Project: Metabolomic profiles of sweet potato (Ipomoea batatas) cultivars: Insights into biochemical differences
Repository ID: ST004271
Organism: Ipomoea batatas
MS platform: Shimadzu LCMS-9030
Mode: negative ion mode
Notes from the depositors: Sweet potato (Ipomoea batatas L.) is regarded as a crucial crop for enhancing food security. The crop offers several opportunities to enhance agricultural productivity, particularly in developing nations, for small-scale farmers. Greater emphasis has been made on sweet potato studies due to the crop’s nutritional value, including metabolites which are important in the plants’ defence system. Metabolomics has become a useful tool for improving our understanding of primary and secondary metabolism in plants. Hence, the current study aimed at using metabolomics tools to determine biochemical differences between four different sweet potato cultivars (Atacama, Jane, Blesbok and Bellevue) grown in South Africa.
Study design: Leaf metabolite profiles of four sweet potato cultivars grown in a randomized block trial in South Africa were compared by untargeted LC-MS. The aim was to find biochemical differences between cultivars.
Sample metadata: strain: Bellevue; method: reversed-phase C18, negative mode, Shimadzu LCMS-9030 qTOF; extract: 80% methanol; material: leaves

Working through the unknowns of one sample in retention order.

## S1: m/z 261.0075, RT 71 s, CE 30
119.050 : 100 C8H7O-
135.044 : 88 C8H7O2-
163.040 : 100 C9H7O3- (H2O4S lost)
181.050 : 53 C9H9O4- (SO3 lost)
Interpretation: C9H9O7S-; most likely C9H10O7S as [M-H]-. No structure assigned. A better scan would help confirm this. Estimated probability 0.83.
Structure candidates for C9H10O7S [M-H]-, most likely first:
  Tichocarpol A, O=C(O)C(Cc1ccc(O)cc1)OS(=O)(=O)O: 0.30
  something else: 0.70

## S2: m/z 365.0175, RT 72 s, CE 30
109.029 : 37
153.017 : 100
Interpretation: Tentative composition C12H13O11S-. A better scan would help confirm this. Much of the strong signal is not assigned to this ion.

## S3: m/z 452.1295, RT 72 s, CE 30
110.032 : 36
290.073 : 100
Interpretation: Composition C21H23O11-; not identified further. What was isolated is the M+1 isotope of that ion.
